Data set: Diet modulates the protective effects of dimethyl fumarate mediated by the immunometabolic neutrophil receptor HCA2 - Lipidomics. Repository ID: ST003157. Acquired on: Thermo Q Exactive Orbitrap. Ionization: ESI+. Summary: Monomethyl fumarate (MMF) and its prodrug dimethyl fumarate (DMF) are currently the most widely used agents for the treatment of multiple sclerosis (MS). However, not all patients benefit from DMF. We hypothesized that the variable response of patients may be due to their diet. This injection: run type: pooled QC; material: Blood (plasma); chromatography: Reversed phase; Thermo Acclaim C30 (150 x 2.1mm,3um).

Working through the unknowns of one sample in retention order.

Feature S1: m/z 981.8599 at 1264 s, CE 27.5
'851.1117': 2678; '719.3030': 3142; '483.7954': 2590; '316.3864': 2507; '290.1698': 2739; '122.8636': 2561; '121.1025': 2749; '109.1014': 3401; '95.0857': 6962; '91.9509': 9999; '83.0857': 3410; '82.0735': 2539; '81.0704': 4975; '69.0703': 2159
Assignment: Tentative composition C62H113N2O6+. Another ion of the same compound would help confirm this.

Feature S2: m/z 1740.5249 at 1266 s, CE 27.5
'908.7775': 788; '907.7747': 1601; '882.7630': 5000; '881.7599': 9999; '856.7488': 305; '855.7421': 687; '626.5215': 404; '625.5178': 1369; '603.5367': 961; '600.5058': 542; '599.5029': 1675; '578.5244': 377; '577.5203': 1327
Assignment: The ion is C110H204NaO12+. Another ion of the same compound would help confirm this. Much of the strong signal is not assigned to this ion.

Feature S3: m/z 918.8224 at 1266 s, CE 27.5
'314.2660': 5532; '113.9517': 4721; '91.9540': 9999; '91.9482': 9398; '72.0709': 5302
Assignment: Tentative composition C58H110NO6+. The selected precursor is its M+2 isotope peak.

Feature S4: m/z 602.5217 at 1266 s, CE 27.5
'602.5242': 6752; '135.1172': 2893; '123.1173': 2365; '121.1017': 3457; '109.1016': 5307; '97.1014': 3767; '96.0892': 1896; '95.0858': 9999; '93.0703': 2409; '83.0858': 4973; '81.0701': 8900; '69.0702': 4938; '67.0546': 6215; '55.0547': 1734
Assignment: Tentative composition C39H69O4+.

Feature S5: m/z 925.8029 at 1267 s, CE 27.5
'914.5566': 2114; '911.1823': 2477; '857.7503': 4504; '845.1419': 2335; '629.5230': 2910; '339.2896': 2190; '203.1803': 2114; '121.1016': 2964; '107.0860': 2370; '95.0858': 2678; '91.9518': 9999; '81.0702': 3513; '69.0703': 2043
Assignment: Tentative composition C59H106NO6+. Likely class: Glycerolipids. The selected precursor is its M+1 isotope peak.

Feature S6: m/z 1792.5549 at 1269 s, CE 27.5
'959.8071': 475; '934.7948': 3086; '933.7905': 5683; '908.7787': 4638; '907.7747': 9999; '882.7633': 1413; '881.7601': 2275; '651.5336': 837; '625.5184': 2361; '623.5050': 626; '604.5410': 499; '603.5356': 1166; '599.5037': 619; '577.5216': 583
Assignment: The ion is C114H208NaO12+. Another ion of the same compound would help confirm this. Much of the strong signal is not assigned to this ion.

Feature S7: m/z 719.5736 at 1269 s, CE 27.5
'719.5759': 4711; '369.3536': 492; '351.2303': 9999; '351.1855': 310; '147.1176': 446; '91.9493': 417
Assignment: Likely the lipid CE 22:6 (C49H76O2, [M+Na]+).
Annotated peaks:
  719.5759: C49H76NaO2+ (precursor)
  369.3536: C27H45+
  147.1176: C11H15+

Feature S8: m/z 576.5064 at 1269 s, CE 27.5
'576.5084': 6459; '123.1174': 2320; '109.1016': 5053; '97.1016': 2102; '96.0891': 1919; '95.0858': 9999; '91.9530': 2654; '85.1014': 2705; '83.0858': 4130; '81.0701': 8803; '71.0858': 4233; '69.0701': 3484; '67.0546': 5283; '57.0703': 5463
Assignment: By mass alone: 123.1174 C9H15+, 109.1016 C8H13+, 97.1016 C7H13+, 95.0858 C7H11+, 85.1014 C6H13+, 83.0858 C6H11+, 81.0701 C6H9+, 71.0858 C5H11+, 69.0701 C5H9+, 67.0546 C5H7+, 57.0703 C4H9+. No confident formula. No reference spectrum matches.

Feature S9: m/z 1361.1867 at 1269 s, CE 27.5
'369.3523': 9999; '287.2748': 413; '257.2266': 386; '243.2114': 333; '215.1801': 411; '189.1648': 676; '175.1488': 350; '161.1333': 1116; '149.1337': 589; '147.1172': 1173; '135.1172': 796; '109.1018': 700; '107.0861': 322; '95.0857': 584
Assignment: By mass alone: 161.1333 C12H17+, 149.1337 C11H17+, 147.1172 C11H15+, 135.1172 C10H15+, 109.1018 C8H13+, 95.0857 C7H11+. No confident formula. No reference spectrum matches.

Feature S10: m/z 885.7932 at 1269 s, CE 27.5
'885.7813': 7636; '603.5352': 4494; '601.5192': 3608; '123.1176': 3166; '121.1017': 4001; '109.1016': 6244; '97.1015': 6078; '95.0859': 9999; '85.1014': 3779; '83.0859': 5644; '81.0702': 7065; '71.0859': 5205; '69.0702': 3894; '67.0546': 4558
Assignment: Ion C57H105O6+, likely [M+H]+ of C57H104O6; structure open. Likely class: Glycerolipids. This scan alone may not settle the call.
Annotated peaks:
  603.5352: C39H71O4+
  601.5192: C39H69O4+
  123.1176: C9H15+
  121.1017: C9H13+
  109.1016: C8H13+
  97.1015: C7H13+
  95.0859: C7H11+
  85.1014: C6H13+
  83.0859: C6H11+
  81.0702: C6H9+
  71.0859: C5H11+
  69.0702: C5H9+
  67.0546: C5H7+

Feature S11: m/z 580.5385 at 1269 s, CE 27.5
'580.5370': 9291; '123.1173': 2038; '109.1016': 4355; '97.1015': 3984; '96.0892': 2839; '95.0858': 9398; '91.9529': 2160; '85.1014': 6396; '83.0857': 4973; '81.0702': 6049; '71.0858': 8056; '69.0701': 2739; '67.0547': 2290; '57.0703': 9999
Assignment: By mass alone: 123.1173 C9H15+, 109.1016 C8H13+, 97.1015 C7H13+, 95.0858 C7H11+, 85.1014 C6H13+, 83.0857 C6H11+, 81.0702 C6H9+, 71.0858 C5H11+, 69.0701 C5H9+, 67.0547 C5H7+, 57.0703 C4H9+. No confident formula. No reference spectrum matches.

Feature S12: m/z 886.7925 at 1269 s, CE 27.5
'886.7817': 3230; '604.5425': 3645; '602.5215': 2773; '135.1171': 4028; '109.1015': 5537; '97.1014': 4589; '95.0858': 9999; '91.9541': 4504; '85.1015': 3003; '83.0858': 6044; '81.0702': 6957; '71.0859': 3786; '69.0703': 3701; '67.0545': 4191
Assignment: Tentative composition C56H104NO6+.
Annotated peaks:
  886.7817: C56H104NO6+ (precursor)
  604.5425: C39H72O4+•
  135.1171: C10H15+
  109.1015: C8H13+
  97.1014: C7H13+
  95.0858: C7H11+
  85.1015: C6H13+
  83.0858: C6H11+
  81.0702: C6H9+
  71.0859: C5H11+
  69.0703: C5H9+
  67.0545: C5H7+

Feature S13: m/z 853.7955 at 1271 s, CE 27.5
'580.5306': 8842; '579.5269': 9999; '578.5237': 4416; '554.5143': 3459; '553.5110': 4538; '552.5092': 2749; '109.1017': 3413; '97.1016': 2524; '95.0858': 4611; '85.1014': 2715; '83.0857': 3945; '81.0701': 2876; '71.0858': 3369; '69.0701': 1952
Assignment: Tentative composition C52H105N2O6+. Another ion of the same compound would help confirm this.
Annotated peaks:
  580.5306: C36H70NO4+
  554.5143: C34H68NO4+
  109.1017: C8H13+
  97.1016: C7H13+
  95.0858: C7H11+
  85.1014: C6H13+
  83.0857: C6H11+
  81.0701: C6H9+
  71.0858: C5H11+
  69.0701: C5H9+

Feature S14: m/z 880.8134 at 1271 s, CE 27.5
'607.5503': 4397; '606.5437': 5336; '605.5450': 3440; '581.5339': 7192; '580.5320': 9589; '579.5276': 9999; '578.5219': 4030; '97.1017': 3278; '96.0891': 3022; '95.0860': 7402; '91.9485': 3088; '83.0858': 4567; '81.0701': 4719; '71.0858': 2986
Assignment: By mass alone: 97.1017 C7H13+, 95.0860 C7H11+, 83.0858 C6H11+, 81.0701 C6H9+, 71.0858 C5H11+. No confident formula. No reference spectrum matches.

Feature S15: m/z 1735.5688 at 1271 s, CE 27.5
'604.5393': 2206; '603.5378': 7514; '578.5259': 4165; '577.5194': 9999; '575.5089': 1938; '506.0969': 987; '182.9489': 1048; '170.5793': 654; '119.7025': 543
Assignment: The ion is C110H208NO12+. Another ion of the same compound would help confirm this. Much of the strong signal is not assigned to this ion.

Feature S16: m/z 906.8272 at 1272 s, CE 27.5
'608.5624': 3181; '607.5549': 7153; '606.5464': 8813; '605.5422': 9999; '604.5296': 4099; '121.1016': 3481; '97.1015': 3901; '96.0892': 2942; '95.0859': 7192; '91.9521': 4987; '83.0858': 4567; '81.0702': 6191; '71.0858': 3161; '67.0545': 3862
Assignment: By mass alone: 121.1016 C9H13+, 97.1015 C7H13+, 95.0859 C7H11+, 83.0858 C6H11+, 81.0702 C6H9+, 71.0858 C5H11+, 67.0545 C5H7+. No confident formula. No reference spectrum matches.

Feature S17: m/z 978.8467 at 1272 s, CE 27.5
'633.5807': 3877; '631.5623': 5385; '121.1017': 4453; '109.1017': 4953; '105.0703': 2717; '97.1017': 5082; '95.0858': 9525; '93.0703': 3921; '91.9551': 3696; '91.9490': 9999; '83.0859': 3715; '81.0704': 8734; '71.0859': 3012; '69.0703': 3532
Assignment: The ion is C63H112NO6+. Likely class: Glycerolipids.
Annotated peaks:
  633.5807: C41H77O4+
  121.1017: C9H13+
  109.1017: C8H13+
  105.0703: C8H9+
  97.1017: C7H13+
  95.0858: C7H11+
  93.0703: C7H9+
  83.0859: C6H11+
  81.0704: C6H9+
  71.0859: C5H11+
  69.0703: C5H9+

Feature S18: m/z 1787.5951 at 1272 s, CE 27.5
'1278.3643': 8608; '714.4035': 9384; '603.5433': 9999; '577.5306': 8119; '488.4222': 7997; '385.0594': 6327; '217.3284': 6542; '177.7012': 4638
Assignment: The ion is C114H212NO12+. Another ion of the same compound would help confirm this. Much of the strong signal is not assigned to this ion.

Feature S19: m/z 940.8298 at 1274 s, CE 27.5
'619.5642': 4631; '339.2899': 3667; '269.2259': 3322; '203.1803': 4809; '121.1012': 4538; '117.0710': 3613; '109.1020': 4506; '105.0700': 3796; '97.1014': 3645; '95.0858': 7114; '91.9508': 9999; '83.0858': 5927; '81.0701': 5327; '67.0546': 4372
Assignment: Tentative composition C60H110NO6+. Likely class: Glycerolipids.
Annotated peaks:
  619.5642: C40H75O4+
  339.2899: C21H39O3+
  269.2259: C20H29+
  203.1803: C15H23+
  121.1012: C9H13+
  117.0710: C9H9+
  109.1020: C8H13+
  105.0700: C8H9+
  97.1014: C7H13+
  95.0858: C7H11+
  83.0858: C6H11+
  81.0701: C6H9+
  67.0546: C5H7+

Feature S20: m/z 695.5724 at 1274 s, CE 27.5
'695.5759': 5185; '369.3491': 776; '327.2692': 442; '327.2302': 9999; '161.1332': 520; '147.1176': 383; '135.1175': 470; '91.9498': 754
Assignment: Likely the lipid CE 20:4 (C47H76O2, [M+Na]+).
Annotated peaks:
  695.5759: C47H76NaO2+ (precursor)
  327.2302: C20H32NaO2+
  161.1332: C12H17+
  135.1175: C10H15+

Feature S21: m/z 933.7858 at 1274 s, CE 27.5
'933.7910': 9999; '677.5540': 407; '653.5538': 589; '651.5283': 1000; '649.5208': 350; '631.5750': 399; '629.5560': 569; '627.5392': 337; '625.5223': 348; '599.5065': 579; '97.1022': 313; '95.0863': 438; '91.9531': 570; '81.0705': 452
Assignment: The ion is C59H106NaO6+. Likely class: Glycerolipids.
Annotated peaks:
  933.7910: C59H106NaO6+ (precursor)
  677.5540: C43H74NaO4+
  649.5208: C41H70NaO4+
  629.5560: C41H73O4+
  97.1022: C7H13+
  95.0863: C7H11+
  81.0705: C6H9+

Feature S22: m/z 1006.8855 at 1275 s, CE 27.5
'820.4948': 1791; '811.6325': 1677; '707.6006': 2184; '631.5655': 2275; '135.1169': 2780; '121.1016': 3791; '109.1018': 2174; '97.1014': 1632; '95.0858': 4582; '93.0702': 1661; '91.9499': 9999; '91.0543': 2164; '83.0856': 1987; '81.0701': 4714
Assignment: The ion is C65H116NO6+. Likely class: Glycerolipids. This scan alone may not settle the call.
Annotated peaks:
  707.6006: C47H79O4+
  631.5655: C41H75O4+
  135.1169: C10H15+
  121.1016: C9H13+
  109.1018: C8H13+
  97.1014: C7H13+
  95.0858: C7H11+
  93.0702: C7H9+
  91.0543: C7H7+
  83.0856: C6H11+
  81.0701: C6H9+

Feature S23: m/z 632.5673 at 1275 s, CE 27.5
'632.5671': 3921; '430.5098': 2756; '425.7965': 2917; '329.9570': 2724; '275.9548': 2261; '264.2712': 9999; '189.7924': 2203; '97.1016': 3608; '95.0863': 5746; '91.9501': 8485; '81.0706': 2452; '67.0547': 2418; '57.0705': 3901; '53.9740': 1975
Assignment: By mass alone: 97.1016 C7H13+, 95.0863 C7H11+, 81.0706 C6H9+, 67.0547 C5H7+, 57.0705 C4H9+. No confident formula. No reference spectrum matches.

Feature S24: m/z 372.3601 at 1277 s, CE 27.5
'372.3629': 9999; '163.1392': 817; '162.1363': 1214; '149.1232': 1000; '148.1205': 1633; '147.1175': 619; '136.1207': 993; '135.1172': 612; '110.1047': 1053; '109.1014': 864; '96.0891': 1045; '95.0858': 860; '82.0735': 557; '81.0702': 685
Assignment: By mass alone: 147.1175 C11H15+, 135.1172 C10H15+, 109.1014 C8H13+, 95.0858 C7H11+, 81.0702 C6H9+. No confident formula. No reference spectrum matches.

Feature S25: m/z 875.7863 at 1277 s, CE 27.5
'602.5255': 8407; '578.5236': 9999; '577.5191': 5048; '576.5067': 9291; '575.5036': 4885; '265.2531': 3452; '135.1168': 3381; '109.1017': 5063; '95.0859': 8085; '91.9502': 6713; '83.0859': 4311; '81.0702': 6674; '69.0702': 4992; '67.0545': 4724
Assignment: Tentative composition C55H104NO6+. The selected precursor is its M+1 isotope peak.

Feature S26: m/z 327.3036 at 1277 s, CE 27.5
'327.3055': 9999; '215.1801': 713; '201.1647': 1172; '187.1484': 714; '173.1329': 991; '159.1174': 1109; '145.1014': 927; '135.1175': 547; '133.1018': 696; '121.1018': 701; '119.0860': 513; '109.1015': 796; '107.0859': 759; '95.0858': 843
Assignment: Tentative composition C24H39+.
Annotated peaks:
  327.3055: C24H39+ (precursor)
  215.1801: C16H23+ (C8H16 lost)
  201.1647: C15H21+ (C9H18 lost)
  187.1484: C14H19+ (C10H20 lost)
  173.1329: C13H17+ (C11H22 lost)
  159.1174: C12H15+ (C12H24 lost)
  145.1014: C11H13+ (C13H26 lost)
  135.1175: C10H15+ (C14H24 lost)
  133.1018: C10H13+ (C14H26 lost)
  121.1018: C9H13+
  119.0860: C9H11+
  109.1015: C8H13+
  107.0859: C8H11+
  95.0858: C7H11+

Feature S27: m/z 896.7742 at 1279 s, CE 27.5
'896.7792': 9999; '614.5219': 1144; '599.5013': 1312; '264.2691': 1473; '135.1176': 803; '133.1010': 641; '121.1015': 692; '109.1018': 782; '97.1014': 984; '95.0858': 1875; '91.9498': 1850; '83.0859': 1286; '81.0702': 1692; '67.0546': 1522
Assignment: By mass alone: 135.1176 C10H15+, 121.1015 C9H13+, 109.1018 C8H13+, 97.1014 C7H13+, 95.0858 C7H11+, 83.0859 C6H11+, 81.0702 C6H9+, 67.0546 C5H7+. No confident formula. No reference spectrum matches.

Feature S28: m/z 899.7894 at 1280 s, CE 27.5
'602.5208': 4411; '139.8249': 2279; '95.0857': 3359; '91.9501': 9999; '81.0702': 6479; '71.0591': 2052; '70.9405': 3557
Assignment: The ion is C57H104NO6+. The selected precursor is its M+1 isotope peak.

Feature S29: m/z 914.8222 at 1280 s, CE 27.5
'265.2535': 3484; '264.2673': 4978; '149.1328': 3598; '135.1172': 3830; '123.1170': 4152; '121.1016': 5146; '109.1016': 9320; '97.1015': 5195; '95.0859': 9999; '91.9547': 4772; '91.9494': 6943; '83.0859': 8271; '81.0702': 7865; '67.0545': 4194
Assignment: Tentative composition C58H108NO6+.
Annotated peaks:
  265.2535: C18H33O+
  149.1328: C11H17+
  135.1172: C10H15+
  123.1170: C9H15+
  121.1016: C9H13+
  109.1016: C8H13+
  97.1015: C7H13+
  95.0859: C7H11+
  83.0859: C6H11+
  81.0702: C6H9+
  67.0545: C5H7+
